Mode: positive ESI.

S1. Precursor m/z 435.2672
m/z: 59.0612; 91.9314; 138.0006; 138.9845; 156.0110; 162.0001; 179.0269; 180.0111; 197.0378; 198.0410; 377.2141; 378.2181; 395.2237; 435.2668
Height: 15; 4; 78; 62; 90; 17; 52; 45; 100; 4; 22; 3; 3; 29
Low-mass fragments fit 59.0612 C2H7N2+. Tentative formulas, best first: C24H39N2O3S+ 0.30. It comes off at 392 s.

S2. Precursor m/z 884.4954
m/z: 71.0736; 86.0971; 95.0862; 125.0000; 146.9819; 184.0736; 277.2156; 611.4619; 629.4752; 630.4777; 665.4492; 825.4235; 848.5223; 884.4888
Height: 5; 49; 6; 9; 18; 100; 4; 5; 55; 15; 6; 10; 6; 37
Low-mass fragments fit 95.0862 C7H11+, 86.0971 C5H12N+. It comes off at 392 s.

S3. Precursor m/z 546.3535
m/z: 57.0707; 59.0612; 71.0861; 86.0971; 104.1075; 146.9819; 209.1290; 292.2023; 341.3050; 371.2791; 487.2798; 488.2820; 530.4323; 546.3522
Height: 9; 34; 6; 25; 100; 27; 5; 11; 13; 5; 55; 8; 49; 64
A weak lead: LPC 18:0, C26H54NO7P, [M+Na]+. (p = 0.58). It comes off at 393 s.
Assigned peaks: 546.3522: C26H54NNaO7P+ (precursor); 487.2798: C23H45NaO7P+ loss of C3H9N; 341.3050: C21H41O3+; 146.9819: C2H5NaO4P+; 104.1075: C5H14NO+; 86.0971: C5H12N+; 71.0861: C5H11+; 57.0707: C4H9+

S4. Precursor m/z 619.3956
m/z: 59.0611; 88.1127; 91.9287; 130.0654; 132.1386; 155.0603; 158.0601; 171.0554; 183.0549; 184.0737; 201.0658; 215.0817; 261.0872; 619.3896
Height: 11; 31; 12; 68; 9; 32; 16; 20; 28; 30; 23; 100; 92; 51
Low-mass fragments fit 132.1386 C7H18NO+, 130.0654 C9H8N+, 88.1127 C5H14N+, 59.0611 C2H7N2+. Often a marker: 130.0654 (indole methylene); isomers are possible. It comes off at 394 s.

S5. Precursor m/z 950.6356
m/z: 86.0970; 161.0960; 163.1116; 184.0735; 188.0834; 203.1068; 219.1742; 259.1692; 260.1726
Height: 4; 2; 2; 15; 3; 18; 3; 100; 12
Tentative composition C56H88NO11+. (p = 0.51). It comes off at 395 s.
Assigned peaks: 259.1692: C17H23O2+; 203.1068: C13H15O2+

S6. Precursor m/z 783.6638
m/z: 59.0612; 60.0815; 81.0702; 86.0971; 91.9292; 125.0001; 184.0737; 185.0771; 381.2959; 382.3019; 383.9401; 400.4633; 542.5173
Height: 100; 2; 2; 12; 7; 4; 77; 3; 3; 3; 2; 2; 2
Low-mass fragments fit 86.0971 C5H12N+, 59.0612 C2H7N2+. It comes off at 396 s.

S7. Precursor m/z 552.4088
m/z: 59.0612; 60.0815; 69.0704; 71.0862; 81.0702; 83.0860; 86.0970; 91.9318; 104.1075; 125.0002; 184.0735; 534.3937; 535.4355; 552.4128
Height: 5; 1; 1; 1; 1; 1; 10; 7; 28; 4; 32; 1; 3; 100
Low-mass fragments fit 104.1075 C5H14NO+, 86.0970 C5H12N+, 59.0612 C2H7N2+. Often a marker: 104.1075 (choline); isomers are possible. It comes off at 396 s.

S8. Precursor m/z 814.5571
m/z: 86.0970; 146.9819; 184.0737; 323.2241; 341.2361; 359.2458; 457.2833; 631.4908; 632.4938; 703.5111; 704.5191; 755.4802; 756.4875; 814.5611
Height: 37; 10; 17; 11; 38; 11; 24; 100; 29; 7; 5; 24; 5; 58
A weak lead: PC 34:1;O2, C42H82NO10P, [M+Na]+. (p = 0.53). It comes off at 397 s.
Assigned peaks: 814.5611: C42H82NNaO10P+ (precursor); 756.4875: C38H72NNaO10P+ loss of C4H10; 755.4802: C39H73NaO10P+ loss of C3H9N; 704.5191: C36H76NNaO8P+ loss of C6H6O2; 323.2241: C19H31O4+; 146.9819: C2H5NaO4P+; 86.0970: C5H12N+

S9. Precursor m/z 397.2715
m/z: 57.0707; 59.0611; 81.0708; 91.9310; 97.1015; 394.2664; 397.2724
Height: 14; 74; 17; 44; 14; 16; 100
Ion formula C21H42KO4+; adduct and structure open. Another ion of the same compound would help confirm this. It comes off at 397 s.

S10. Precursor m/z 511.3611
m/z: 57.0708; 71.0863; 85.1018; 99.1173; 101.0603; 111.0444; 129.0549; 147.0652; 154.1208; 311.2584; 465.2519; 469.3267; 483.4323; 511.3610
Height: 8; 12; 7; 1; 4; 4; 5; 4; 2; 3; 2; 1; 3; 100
Low-mass fragments fit 99.1173 C7H15+, 85.1018 C6H13+, 71.0863 C5H11+, 57.0708 C4H9+. It comes off at 398 s.

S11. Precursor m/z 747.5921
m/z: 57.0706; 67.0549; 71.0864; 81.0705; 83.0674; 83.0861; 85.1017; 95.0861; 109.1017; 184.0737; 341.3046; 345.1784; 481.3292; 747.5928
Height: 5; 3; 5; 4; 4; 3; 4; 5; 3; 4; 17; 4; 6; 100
Tentative composition C42H84O8P+. This scan alone may not settle the call. (p = 0.61). It comes off at 398 s.
Ranked candidates for C42H83O8P [M+H]+: CCCCCCCCCCCCCCCCCC(=O)OCC(COP(=O)(O)OCCC)OC(=O)CCCCCCCCCCCCCCCCC (7%); CCCCCCCCCCCCCCCCCCCC(=O)OC(COC(=O)CCCCCCCCCCCCCCCCC)COP(=O)(O)OC (3%); something else (90%)
Assigned peaks: 747.5928: C42H84O8P+ (precursor); 481.3292: C24H50O7P+; 341.3046: C21H41O3+; 109.1017: C8H13+; 95.0861: C7H11+; 85.1017: C6H13+; 83.0861: C6H11+; 81.0705: C6H9+; 71.0864: C5H11+; 67.0549: C5H7+; 57.0706: C4H9+

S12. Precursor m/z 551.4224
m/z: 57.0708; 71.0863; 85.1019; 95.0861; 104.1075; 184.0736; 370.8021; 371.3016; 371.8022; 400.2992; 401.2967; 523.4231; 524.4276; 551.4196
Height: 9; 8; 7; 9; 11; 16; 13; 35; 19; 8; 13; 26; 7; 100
Tentative composition C28H60N2O6P+. This scan alone may not settle the call. It comes off at 400 s.

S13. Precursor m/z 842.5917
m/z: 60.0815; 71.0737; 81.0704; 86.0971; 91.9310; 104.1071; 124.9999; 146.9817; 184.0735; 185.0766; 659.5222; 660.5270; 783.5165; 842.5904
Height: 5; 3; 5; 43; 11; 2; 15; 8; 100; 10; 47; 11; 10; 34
Low-mass fragments fit 86.0971 C5H12N+, 81.0704 C6H9+, 60.0815 C3H10N+. It comes off at 400 s.

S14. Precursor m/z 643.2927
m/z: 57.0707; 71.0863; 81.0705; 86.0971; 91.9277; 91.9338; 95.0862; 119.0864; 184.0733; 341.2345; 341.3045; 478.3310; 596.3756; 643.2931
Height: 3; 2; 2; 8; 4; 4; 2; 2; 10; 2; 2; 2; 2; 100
Low-mass fragments fit 119.0864 C9H11+, 95.0862 C7H11+, 86.0971 C5H12N+, 81.0705 C6H9+, 71.0863 C5H11+, 57.0707 C4H9+. It comes off at 401 s.

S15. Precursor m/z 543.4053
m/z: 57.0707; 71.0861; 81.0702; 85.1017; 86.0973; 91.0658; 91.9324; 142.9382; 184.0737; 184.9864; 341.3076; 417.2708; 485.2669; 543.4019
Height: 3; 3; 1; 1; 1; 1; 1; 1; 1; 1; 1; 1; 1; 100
Low-mass fragments fit 86.0973 C5H12N+, 85.1017 C6H13+, 81.0702 C6H9+, 71.0861 C5H11+, 57.0707 C4H9+. It comes off at 401 s.

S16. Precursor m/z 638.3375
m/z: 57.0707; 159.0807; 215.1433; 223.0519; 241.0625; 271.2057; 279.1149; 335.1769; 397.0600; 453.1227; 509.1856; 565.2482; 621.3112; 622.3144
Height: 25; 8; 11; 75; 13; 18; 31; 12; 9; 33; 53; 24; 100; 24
Tentatively CC(C)(C)c1ccc(OP2OCC3(CO2)COP(=O)(Oc2ccc(C(C)(C)C)cc2C(C)(C)C)OC3)c(C(C)(C)C)c1 (C33H50O7P2, [M+NH4]+). (p = 0.55). It comes off at 402 s.
Ranked candidates for C33H50O7P2 [M+NH4]+: CC(C)(C)c1ccc(OP2OCC3(CO2)COP(=O)(Oc2ccc(C(C)(C)C)cc2C(C)(C)C)OC3)c(C(C)(C)C)c1 (55%); something else (45%)
Assigned peaks: 621.3112: C33H51O7P2+ loss of NH3; 565.2482: C29H43O7P2+ loss of C4H11N; 509.1856: C25H35O7P2+ loss of C8H19N; 453.1227: C21H27O7P2+ loss of C12H27N; 397.0600: C17H19O7P2+; 271.2057: C19H27O+; 241.0625: C11H14O4P+; 215.1433: C15H19O+; 159.0807: C11H11O+; 57.0707: C4H9+

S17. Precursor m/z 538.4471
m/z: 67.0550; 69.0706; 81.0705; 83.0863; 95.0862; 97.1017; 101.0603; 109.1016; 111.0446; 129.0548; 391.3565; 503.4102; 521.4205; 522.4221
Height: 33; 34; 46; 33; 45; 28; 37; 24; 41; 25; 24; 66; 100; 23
Tentative composition C32H60NO5+. This scan alone may not settle the call. (p = 0.75). It comes off at 403 s.
Assigned peaks: 521.4205: C32H57O5+ loss of NH3; 503.4102: C32H55O4+ loss of H2O + NH3; 391.3565: C26H47O2+ loss of C6H13NO3; 129.0548: C6H9O3+; 111.0446: C6H7O2+; 109.1016: C8H13+; 101.0603: C5H9O2+; 97.1017: C7H13+; 95.0862: C7H11+; 83.0863: C6H11+; 81.0705: C6H9+; 69.0706: C5H9+; 67.0550: C5H7+

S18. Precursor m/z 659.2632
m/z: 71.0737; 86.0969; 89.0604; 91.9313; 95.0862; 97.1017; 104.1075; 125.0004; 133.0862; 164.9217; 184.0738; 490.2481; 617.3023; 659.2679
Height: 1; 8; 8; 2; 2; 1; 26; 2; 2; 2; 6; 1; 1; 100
Low-mass fragments fit 104.1075 C5H14NO+, 95.0862 C7H11+, 89.0604 C4H9O2+, 86.0969 C5H12N+. Often a marker: 104.1075 (choline), 89.0604 (polyethylene glycol unit); isomers are possible. It comes off at 404 s.

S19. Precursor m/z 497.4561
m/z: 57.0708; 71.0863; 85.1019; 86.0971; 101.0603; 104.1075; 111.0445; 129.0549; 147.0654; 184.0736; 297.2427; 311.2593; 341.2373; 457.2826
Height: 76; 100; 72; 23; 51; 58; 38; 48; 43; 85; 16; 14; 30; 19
Low-mass fragments fit 104.1075 C5H14NO+, 86.0971 C5H12N+, 85.1019 C6H13+, 71.0863 C5H11+, 57.0708 C4H9+. Often a marker: 104.1075 (choline); isomers are possible. It comes off at 405 s.

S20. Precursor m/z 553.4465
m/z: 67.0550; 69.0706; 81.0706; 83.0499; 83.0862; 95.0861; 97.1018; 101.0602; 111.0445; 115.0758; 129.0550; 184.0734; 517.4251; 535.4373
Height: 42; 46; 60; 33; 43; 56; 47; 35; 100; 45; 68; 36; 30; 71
Precursor loses H2O to 535.4373, 2 H2O to 517.4251. Low-mass fragments fit 97.1018 C7H13+, 95.0861 C7H11+, 83.0862 C6H11+, 81.0706 C6H9+, 69.0706 C5H9+, 67.0550 C5H7+. It comes off at 405 s.

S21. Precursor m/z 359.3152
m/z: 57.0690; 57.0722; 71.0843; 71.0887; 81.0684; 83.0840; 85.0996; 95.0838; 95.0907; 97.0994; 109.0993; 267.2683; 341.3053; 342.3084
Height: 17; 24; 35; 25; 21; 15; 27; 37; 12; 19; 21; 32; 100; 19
Tentative composition C21H43O4+. Another ion of the same compound would help confirm this. It comes off at 406 s.

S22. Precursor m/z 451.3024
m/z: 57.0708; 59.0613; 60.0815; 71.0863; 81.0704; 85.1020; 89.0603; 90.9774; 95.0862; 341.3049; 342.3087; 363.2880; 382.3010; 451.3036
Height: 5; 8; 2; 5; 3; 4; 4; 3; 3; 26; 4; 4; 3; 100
Tentative composition C24H44NaO6+. It comes off at 406 s.
Assigned peaks: 451.3036: C24H44NaO6+ (precursor); 341.3049: C21H41O3+ loss of C3H3NaO3; 95.0862: C7H11+; 85.1020: C6H13+; 81.0704: C6H9+; 71.0863: C5H11+; 57.0708: C4H9+

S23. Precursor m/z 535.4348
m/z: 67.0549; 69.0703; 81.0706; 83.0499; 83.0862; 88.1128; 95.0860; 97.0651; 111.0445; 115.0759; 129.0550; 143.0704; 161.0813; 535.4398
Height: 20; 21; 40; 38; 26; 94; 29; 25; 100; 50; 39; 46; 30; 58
Low-mass fragments fit 95.0860 C7H11+, 88.1128 C5H14N+, 83.0862 C6H11+, 81.0706 C6H9+, 69.0703 C5H9+, 67.0549 C5H7+. It comes off at 407 s.

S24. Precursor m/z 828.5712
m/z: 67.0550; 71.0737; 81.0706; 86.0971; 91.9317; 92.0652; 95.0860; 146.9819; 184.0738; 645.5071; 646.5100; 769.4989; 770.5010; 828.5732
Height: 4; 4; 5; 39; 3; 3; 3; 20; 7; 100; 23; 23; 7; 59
A weak lead: PC 35:1;O2, C43H84NO10P, [M+Na]+. (p = 0.58). It comes off at 407 s.
Assigned peaks: 828.5732: C43H84NNaO10P+ (precursor); 769.4989: C40H75NaO10P+ loss of C3H9N; 146.9819: C2H5NaO4P+; 86.0971: C5H12N+; 81.0706: C6H9+

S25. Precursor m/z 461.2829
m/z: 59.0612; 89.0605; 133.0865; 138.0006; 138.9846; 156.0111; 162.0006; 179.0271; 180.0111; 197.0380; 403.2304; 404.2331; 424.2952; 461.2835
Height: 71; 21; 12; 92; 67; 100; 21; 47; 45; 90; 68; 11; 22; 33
Tentative composition C25H42NaO6+. This spectrum alone may not be enough to confirm it. Some main peaks are unassigned, so the spectrum may be mixed. It comes off at 410 s.

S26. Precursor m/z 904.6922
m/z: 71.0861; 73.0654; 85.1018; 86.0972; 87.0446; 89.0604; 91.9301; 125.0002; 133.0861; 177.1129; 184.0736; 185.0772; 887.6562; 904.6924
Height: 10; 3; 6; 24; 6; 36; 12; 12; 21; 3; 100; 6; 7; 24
Low-mass fragments fit 89.0604 C4H9O2+, 87.0446 C4H7O2+, 86.0972 C5H12N+, 85.1018 C6H13+, 71.0861 C5H11+. Often a marker: 89.0604 (polyethylene glycol unit); isomers are possible. It comes off at 410 s.

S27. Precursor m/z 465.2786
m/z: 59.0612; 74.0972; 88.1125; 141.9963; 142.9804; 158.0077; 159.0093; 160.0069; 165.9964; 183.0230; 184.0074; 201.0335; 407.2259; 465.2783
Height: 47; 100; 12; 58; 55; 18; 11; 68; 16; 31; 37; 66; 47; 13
Low-mass fragments fit 88.1125 C5H14N+, 74.0972 C4H12N+, 59.0612 C2H7N2+. It comes off at 411 s.

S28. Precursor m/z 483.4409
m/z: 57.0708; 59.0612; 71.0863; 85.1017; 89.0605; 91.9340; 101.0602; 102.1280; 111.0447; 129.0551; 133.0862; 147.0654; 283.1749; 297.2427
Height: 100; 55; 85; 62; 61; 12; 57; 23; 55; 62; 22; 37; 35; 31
Ion C30H59O4+, likely [M+H]+ of C30H58O4; structure open. (p = 0.76). It comes off at 412 s.
Ranked candidates for C30H58O4 [M+H]+: bis(10-methylundecyl) hexanedioate, CC(C)CCCCCCCCCOC(=O)CCCCC(=O)OCCCCCCCCCC(C)C (7%); didodecyl hexanedioate, CCCCCCCCCCCCOC(=O)CCCCC(=O)OCCCCCCCCCCCC (4%); something else (89%)
Assigned peaks: 297.2427: C18H33O3+ loss of C12H26O; 147.0654: C6H11O4+; 129.0551: C6H9O3+; 111.0447: C6H7O2+; 101.0602: C5H9O2+; 85.1017: C6H13+; 71.0863: C5H11+; 57.0708: C4H9+

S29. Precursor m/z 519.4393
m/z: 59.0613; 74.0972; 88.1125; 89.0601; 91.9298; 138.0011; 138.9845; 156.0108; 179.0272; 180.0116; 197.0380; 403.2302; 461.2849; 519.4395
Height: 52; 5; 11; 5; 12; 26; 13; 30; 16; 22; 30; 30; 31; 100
Ion formula C31H60NaO4+; adduct and structure open. Another ion of the same compound would help confirm this. Some main peaks are unassigned, so the spectrum may be mixed. It comes off at 412 s.

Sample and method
Source: Homo sapiens
Instrument: Q-Exactive
Preparation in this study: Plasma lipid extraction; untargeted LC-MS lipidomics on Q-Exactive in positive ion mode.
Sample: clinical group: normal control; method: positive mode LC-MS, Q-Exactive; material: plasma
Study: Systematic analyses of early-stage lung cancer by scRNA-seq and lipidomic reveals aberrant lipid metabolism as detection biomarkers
